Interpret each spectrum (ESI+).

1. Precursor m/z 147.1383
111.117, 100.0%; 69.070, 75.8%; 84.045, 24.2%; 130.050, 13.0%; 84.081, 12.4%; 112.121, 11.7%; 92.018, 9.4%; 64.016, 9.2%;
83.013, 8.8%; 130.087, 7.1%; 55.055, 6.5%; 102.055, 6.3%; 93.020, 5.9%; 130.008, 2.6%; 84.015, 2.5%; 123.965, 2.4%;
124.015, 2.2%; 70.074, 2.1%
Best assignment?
Neutral losses: 2 H2O to 111.117. Formula: undetermined. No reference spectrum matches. tR 201 s.

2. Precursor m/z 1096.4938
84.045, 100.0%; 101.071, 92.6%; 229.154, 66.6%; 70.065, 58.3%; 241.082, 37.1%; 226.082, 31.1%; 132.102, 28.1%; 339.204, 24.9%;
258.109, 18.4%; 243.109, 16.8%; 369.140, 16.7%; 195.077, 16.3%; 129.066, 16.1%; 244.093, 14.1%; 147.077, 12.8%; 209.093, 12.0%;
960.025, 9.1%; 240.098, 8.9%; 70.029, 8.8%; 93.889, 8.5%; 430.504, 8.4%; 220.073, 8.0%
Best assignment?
Fragments with one fitting formula: 147.077 C5H11N2O3+, 132.102 C6H14NO2+, 129.066 C5H9N2O2+, 101.071 C4H9N2O+, 84.045 C4H6NO+, 70.065 C4H8N+, 70.029 C3H4NO+. Possible markers: 84.045 (glutamate or glutamine fragment), 70.065 (proline immonium). Formula: undetermined. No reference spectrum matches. tR 205 s.

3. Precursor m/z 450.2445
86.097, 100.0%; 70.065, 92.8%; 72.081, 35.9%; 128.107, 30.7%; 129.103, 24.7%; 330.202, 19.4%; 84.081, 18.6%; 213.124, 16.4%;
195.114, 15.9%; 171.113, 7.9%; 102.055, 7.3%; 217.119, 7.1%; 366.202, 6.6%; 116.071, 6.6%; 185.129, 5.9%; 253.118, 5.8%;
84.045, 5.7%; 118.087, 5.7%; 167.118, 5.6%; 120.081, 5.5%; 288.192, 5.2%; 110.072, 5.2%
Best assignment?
Fragments with one fitting formula: 171.113 C8H15N2O2+, 167.118 C9H15N2O+, 129.103 C6H13N2O+, 128.107 C7H14NO+, 120.081 C8H10N+, 118.087 C5H12NO2+, 116.071 C5H10NO2+, 110.072 C5H8N3+, 102.055 C4H8NO2+, 86.097 C5H12N+, 84.081 C5H10N+, 84.045 C4H6NO+, 72.081 C4H10N+, 70.065 C4H8N+. Possible markers: 86.097 (leucine or isoleucine immonium), 84.081 (lysine or pipecolate immonium), 70.065 (proline immonium). Candidate ion formulas, none certain: C19H36N3O9+, score 0.19. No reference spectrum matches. tR 212 s.

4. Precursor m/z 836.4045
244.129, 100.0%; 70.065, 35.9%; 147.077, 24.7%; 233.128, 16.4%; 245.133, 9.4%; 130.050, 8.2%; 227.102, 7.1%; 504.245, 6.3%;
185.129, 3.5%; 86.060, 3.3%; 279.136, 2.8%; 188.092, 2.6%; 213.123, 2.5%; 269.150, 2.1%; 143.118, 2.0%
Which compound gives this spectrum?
Fragments with one fitting formula: 147.077 C5H11N2O3+, 130.050 C5H8NO3+, 70.065 C4H8N+. Possible markers: 70.065 (proline immonium). Formula: undetermined. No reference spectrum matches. tR 213 s.

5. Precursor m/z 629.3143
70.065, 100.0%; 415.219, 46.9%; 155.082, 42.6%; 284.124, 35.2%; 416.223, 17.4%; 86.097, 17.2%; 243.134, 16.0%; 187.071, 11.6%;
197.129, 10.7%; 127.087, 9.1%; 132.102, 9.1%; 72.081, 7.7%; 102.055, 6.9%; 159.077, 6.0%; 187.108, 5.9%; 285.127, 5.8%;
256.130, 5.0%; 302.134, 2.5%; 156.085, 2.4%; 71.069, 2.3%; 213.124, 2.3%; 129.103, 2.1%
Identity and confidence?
C27H45N6O11+; most likely C27H44N6O11 as [M+H]+. No structure assigned. (p = 0.77). tR 222 s.
Fragment ions: 70.065 C4H8N+; 72.081 C4H10N+; 86.097 C5H12N+; 102.055 C4H8NO2+; 127.087 C6H11N2O+; 132.102 C6H14NO2+; 155.082 C7H11N2O2+; 159.077 C6H11N2O3+; 187.071 C7H11N2O4+; 187.108 C8H15N2O3+; 197.129 C10H17N2O2+; 243.134 C11H19N2O4+; 256.130 C11H18N3O4+; 284.124 C12H18N3O5+

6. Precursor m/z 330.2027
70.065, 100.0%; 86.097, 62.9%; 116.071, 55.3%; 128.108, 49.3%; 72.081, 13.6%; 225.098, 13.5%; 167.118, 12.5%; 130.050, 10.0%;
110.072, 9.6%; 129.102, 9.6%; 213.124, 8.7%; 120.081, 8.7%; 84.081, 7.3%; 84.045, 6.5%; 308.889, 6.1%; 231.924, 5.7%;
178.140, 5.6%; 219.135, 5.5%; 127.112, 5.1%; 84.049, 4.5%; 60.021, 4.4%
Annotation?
C15H28N3O5+; most likely C15H27N3O5 as [M+H]+. No structure assigned. (p = 0.72). tR 229 s.
Fragment ions: 70.065 C4H8N+; 72.081 C4H10N+; 84.045 C4H6NO+; 84.081 C5H10N+; 86.097 C5H12N+; 110.072 C5H8N3+; 116.071 C5H10NO2+; 120.081 C8H10N+; 127.112 C8H15O+; 128.108 C7H14NO+; 129.102 C6H13N2O+; 130.050 C5H8NO3+; 167.118 C9H15N2O+; 213.124 C10H17N2O3+; 219.135 C9H19N2O4+
Possible structures for C15H27N3O5 [M+H]+ (probability): Leu-Thr-Pro, CC(C)CC(N)C(=O)NC(C(=O)N1CCCC1C(=O)O)C(C)O (16%); Ile-Thr-Pro, CCC(C)C(N)C(=O)NC(C(=O)N1CCCC1C(=O)O)C(C)O (9%); Thr-Ile-Pro, CCC(C)C(NC(=O)C(N)C(C)O)C(=O)N1CCCC1C(=O)O (6%); Thr-Leu-Pro, CC(C)CC(NC(=O)C(N)C(C)O)C(=O)N1CCCC1C(=O)O (4%); other (65%)

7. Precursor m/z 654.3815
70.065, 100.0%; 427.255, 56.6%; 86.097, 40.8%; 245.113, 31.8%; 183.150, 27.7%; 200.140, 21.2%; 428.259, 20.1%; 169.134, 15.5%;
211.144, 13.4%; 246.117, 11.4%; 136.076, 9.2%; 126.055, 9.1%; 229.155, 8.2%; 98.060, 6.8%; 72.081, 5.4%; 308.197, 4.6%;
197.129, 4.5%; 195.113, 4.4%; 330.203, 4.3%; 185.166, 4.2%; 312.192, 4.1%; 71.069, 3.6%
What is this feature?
C30H52N7O9+; most likely C30H51N7O9 as [M+H]+. No structure assigned. Class: Polypeptides. (p = 0.90). tR 232 s.
Fragment ions: 70.065 C4H8N+; 72.081 C4H10N+; 86.097 C5H12N+; 98.060 C5H8NO+; 126.055 C6H8NO2+; 136.076 C8H10NO+; 169.134 C9H17N2O+; 183.150 C10H19N2O+; 185.166 C10H21N2O+; 195.113 C10H15N2O2+; 197.129 C10H17N2O2+; 200.140 C9H18N3O2+; 211.144 C11H19N2O2+; 229.155 C11H21N2O3+; 245.113 C10H17N2O5+; 308.197 C16H26N3O3+; 312.192 C15H26N3O4+; 330.203 C15H28N3O5+
Possible structures for C30H51N7O9 [M+H]+ (probability): CCC(C)C(NC(=O)C(N)CC(N)=O)C(=O)N1CCCC1C(=O)N1CCCC1C(=O)NC(CC(C)C)C(=O)NC(C(=O)O)C(C)O (52%); CC(C)CC(NC(=O)C1CCCN1C(=O)C1CCCN1C(=O)C(CC(C)C)NC(=O)C(N)CC(N)=O)C(=O)NC(C(=O)O)C(C)O (6%); CCC(C)C(NC(=O)C1CCCN1C(=O)C1CCCN1C(=O)C(NC(=O)C(N)CC(N)=O)C(C)CC)C(=O)NC(C(=O)O)C(C)O (in silico) (3%); other (39%)

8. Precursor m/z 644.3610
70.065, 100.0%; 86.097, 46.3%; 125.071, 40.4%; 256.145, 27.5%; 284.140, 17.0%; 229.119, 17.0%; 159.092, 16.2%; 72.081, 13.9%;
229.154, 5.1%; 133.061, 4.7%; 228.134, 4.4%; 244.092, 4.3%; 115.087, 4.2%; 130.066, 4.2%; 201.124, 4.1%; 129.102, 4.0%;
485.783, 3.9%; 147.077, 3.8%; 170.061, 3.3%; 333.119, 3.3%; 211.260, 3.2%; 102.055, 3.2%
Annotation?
Fragments with one fitting formula: 159.092 C10H11N2+, 125.071 C6H9N2O+, 86.097 C5H12N+, 72.081 C4H10N+, 70.065 C4H8N+. Possible markers: 159.092 (tryptophan immonium), 86.097 (leucine or isoleucine immonium), 70.065 (proline immonium). Formula: undetermined. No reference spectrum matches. tR 234 s.

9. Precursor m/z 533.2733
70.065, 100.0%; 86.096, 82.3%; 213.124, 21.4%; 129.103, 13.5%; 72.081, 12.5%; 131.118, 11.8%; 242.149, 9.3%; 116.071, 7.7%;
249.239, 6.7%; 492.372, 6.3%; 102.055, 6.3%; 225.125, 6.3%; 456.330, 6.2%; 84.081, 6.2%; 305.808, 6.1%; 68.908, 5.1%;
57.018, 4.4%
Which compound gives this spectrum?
Fragments with one fitting formula: 131.118 C6H15N2O+, 129.103 C6H13N2O+, 116.071 C5H10NO2+, 102.055 C4H8NO2+, 86.096 C5H12N+, 84.081 C5H10N+, 72.081 C4H10N+, 70.065 C4H8N+. Possible markers: 86.096 (leucine or isoleucine immonium), 70.065 (proline immonium). Formula: undetermined. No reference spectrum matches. tR 236 s.

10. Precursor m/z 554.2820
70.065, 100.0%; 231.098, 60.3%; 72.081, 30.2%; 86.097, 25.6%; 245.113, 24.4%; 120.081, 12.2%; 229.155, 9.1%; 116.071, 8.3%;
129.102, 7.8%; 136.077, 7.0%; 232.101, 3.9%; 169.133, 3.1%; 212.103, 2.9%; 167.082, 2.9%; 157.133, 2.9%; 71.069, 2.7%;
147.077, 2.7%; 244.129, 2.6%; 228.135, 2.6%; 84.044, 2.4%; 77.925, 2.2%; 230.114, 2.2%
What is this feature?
Fragments with one fitting formula: 129.102 C6H13N2O+, 120.081 C8H10N+, 116.071 C5H10NO2+, 86.097 C5H12N+, 72.081 C4H10N+, 70.065 C4H8N+. Possible markers: 86.097 (leucine or isoleucine immonium), 70.065 (proline immonium). Candidate ion formulas, none certain: C25H40N5O9+, score 0.12. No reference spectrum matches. tR 243 s.

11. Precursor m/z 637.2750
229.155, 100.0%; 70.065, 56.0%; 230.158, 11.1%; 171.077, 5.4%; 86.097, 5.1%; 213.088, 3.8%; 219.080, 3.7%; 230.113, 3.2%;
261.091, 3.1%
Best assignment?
Fragments with one fitting formula: 171.077 C7H11N2O3+, 86.097 C5H12N+, 70.065 C4H8N+. Possible markers: 70.065 (proline immonium). Formula: undetermined. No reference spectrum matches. tR 251 s.

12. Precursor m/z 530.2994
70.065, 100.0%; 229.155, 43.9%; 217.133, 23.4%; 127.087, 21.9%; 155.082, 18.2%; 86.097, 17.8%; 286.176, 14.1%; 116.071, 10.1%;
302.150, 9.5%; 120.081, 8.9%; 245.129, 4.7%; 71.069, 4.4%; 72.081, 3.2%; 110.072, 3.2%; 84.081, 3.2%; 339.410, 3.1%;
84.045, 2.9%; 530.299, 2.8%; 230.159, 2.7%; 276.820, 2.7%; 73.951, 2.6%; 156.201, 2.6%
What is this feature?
[M+H]+ of C27H39N5O6; a weak lead is CCC(C)C(NC(=O)C1CCCN1C(=O)CNC(=O)C1CCCN1C(=O)C(N)Cc1ccccc1)C(=O)O or something close to it. (p = 0.53). tR 262 s.
Fragment ions: 70.065 C4H8N+; 86.097 C5H12N+; 116.071 C5H10NO2+; 120.081 C8H10N+; 127.087 C6H11N2O+; 155.082 C7H11N2O2+; 217.133 C13H17N2O+; 229.155 C11H21N2O3+; 245.129 C14H17N2O2+; 286.176 C13H24N3O4+; 530.299 precursor
Possible structures for C27H39N5O6 [M+H]+ (probability): CCC(C)C(NC(=O)C1CCCN1C(=O)CNC(=O)C1CCCN1C(=O)C(N)Cc1ccccc1)C(=O)O (40%); CC(C)CC(NC(=O)C1CCCN1C(=O)CNC(=O)C1CCCN1C(=O)C(N)Cc1ccccc1)C(=O)O (in silico) (4%); other (56%)

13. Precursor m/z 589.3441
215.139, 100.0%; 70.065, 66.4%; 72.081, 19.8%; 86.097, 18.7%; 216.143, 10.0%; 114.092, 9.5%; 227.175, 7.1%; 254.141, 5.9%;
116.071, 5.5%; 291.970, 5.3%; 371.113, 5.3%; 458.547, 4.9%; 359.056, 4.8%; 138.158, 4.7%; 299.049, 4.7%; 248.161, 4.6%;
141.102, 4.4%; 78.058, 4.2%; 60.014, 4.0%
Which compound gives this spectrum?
Tentative composition C27H49N4O10+. (p = 0.72). tR 288 s.
Fragment ions: 70.065 C4H8N+; 72.081 C4H10N+; 86.097 C5H12N+; 114.092 C6H12NO+; 116.071 C5H10NO2+; 141.102 C7H13N2O+; 215.139 C10H19N2O3+; 227.175 C12H23N2O2+; 248.161 C10H22N3O4+

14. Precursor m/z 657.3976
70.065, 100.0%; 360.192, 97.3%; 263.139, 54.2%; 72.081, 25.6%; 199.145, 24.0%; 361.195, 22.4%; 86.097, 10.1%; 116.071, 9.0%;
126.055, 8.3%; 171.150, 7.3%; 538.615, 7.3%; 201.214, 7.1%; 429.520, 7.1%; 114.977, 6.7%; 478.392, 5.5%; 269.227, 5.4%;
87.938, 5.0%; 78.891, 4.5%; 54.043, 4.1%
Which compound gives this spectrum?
[M+H]+ of C34H52N6O7; a weak lead is CC(C)C(N)C(=O)NC(C(=O)NC(C(=O)N1CCCC1C(=O)N1CCCC1C(=O)NC(Cc1ccccc1)C(=O)O)C(C)C)C(C)C or something close to it. Class: Polypeptides. (p = 0.65). tR 288 s.
Fragment ions: 70.065 C4H8N+; 72.081 C4H10N+; 86.097 C5H12N+; 116.071 C5H10NO2+; 126.055 C6H8NO2+; 171.150 C9H19N2O+; 199.145 C10H19N2O2+; 263.139 C14H19N2O3+; 269.227 C20H29+; 360.192 C19H26N3O4+; 478.392 C30H48N5+
Possible structures for C34H52N6O7 [M+H]+ (probability): CC(C)C(N)C(=O)NC(C(=O)NC(C(=O)N1CCCC1C(=O)N1CCCC1C(=O)NC(Cc1ccccc1)C(=O)O)C(C)C)C(C)C (65%); other (35%)

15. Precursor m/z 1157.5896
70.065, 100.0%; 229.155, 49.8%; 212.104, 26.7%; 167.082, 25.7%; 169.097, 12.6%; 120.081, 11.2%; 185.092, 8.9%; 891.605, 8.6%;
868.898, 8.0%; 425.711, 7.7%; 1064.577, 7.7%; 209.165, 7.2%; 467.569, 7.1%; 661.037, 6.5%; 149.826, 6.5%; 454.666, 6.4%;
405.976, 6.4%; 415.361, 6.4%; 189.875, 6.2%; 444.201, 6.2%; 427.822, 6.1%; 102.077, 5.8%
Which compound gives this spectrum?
Fragments with one fitting formula: 169.097 C8H13N2O2+, 167.082 C8H11N2O2+, 120.081 C8H10N+, 70.065 C4H8N+. Possible markers: 70.065 (proline immonium). Formula: undetermined. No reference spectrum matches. tR 289 s.

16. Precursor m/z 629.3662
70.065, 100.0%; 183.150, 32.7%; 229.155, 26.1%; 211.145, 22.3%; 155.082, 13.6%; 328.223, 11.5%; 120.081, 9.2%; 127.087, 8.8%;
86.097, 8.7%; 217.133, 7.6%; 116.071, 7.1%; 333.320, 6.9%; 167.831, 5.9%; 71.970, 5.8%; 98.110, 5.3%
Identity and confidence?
[M+H]+ of C32H48N6O7; a weak lead is CCC(C)C(NC(=O)C1CCCN1C(=O)C(Cc1ccccc1)NC(=O)C1CCCN1C(=O)CN)C(=O)NC(C(=O)O)C(C)C or something close to it. (p = 0.52). tR 298 s.
Fragment ions: 70.065 C4H8N+; 86.097 C5H12N+; 116.071 C5H10NO2+; 120.081 C8H10N+; 127.087 C6H11N2O+; 155.082 C7H11N2O2+; 183.150 C10H19N2O+; 211.145 C11H19N2O2+; 217.133 C13H17N2O+; 229.155 C11H21N2O3+
Possible structures for C32H48N6O7 [M+H]+ (probability): CCC(C)C(NC(=O)C1CCCN1C(=O)C(Cc1ccccc1)NC(=O)C1CCCN1C(=O)CN)C(=O)NC(C(=O)O)C(C)C (44%); CC(C)CC(NC(=O)C1CCCN1C(=O)C(Cc1ccccc1)NC(=O)C1CCCN1C(=O)CN)C(=O)NC(C(=O)O)C(C)C (in silico) (7%); other (49%)

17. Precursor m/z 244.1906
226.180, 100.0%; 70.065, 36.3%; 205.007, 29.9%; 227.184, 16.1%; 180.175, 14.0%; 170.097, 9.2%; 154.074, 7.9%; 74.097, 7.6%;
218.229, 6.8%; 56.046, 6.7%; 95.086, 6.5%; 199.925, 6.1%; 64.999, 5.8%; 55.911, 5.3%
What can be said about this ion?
[M+H]+ of C13H25NO3; a weak lead is N-Undecanoylglycine, CCCCCCCCCCC(=O)NCC(=O)O or something close to it. (p = 0.51). tR 364 s.
Fragment ions: 70.065 C4H8N+; 74.097 C4H12N+; 95.086 C7H11+; 180.175 C12H22N+; 226.180 C13H24NO2+
Possible structures for C13H25NO3 [M+H]+ (probability): N-Undecanoylglycine, CCCCCCCCCCC(=O)NCC(=O)O (51%); other (49%)

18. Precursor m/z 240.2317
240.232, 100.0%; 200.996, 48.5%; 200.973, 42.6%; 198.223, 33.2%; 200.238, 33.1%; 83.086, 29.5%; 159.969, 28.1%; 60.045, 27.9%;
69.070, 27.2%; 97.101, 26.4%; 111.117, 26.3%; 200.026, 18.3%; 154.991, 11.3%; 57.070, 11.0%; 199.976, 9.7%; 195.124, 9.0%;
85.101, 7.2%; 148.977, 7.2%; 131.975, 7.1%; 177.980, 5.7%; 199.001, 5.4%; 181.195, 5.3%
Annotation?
Ion formula C15H30NO+; adduct and structure open. (p = 0.98). tR 365 s.
Fragment ions: 57.070 C4H9+; 60.045 C2H6NO+; 69.070 C5H9+; 83.086 C6H11+; 85.101 C6H13+; 97.101 C7H13+; 111.117 C8H15+; 181.195 C13H25+; 198.223 C13H28N+; 240.232 precursor

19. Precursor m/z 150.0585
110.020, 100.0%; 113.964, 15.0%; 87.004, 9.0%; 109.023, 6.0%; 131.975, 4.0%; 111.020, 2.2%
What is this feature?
Tentative composition C5H12NO2S+. This spectrum alone may not be enough to confirm it. Much of the strong signal is not assigned to this ion. tR 375 s.

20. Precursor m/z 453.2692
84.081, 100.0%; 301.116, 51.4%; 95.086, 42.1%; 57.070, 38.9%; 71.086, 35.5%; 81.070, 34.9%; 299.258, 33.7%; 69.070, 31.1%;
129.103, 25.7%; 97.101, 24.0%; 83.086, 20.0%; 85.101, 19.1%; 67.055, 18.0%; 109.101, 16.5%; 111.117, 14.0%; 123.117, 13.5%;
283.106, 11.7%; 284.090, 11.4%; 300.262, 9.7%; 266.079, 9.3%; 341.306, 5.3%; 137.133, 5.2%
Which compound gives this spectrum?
Fragments with one fitting formula: 137.133 C10H17+, 129.103 C6H13N2O+, 123.117 C9H15+, 111.117 C8H15+, 109.101 C8H13+, 97.101 C7H13+, 95.086 C7H11+, 85.101 C6H13+, 84.081 C5H10N+, 83.086 C6H11+, 81.070 C6H9+, 71.086 C5H11+, 69.070 C5H9+, 67.055 C5H7+, 57.070 C4H9+. Possible markers: 84.081 (lysine or pipecolate immonium). Formula: undetermined. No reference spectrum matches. tR 377 s.

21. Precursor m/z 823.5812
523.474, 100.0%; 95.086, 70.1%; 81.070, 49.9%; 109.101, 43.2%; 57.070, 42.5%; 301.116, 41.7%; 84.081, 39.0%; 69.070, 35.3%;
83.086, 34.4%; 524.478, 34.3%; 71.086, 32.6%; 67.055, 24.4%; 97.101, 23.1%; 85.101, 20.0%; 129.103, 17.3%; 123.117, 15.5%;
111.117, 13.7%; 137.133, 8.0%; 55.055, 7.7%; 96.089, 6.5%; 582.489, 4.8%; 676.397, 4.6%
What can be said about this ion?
[M+H]+ of C42H83N2O11P; a weak lead is CCCCCCCCCCCCCCC(=O)OCC(COP(=O)(O)OCC(O)COC(=O)C(N)CCCCN)OC(=O)CCCCCCCCCCCCCC or something close to it. (p = 0.51). tR 381 s.
Fragment ions: 55.055 C4H7+; 57.070 C4H9+; 67.055 C5H7+; 69.070 C5H9+; 71.086 C5H11+; 81.070 C6H9+; 83.086 C6H11+; 84.081 C5H10N+; 85.101 C6H13+; 95.086 C7H11+; 97.101 C7H13+; 109.101 C8H13+; 111.117 C8H15+; 123.117 C9H15+; 129.103 C6H13N2O+; 137.133 C10H17+; 301.116 C9H22N2O7P+; 523.474 C33H63O4+
Possible structures for C42H83N2O11P [M+H]+ (probability): CCCCCCCCCCCCCCC(=O)OCC(COP(=O)(O)OCC(O)COC(=O)C(N)CCCCN)OC(=O)CCCCCCCCCCCCCC (16%); CC(C)CCCCCCCCCCCC(=O)OCC(COP(=O)(O)OCC(O)COC(=O)C(N)CCCCN)OC(=O)CCCCCCCCCCCC(C)C (in silico) (6%); other (78%)

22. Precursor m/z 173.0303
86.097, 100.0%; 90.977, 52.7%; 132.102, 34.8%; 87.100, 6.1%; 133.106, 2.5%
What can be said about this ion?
Formula: undetermined. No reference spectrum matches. tR 415 s.

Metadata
Organism or sample type: Staphylococcus aureus
Acquired on: Q Exactive
Preparation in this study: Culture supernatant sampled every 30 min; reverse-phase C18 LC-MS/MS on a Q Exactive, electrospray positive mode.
Time: 60 min
Strain: USA300
Material: culture supernatant
Method: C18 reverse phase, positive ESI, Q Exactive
Medium: RPMI + 10% LB
Title: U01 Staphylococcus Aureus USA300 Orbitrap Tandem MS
Keywords: RPMI, CA-MHB, Exometabolomics
Repository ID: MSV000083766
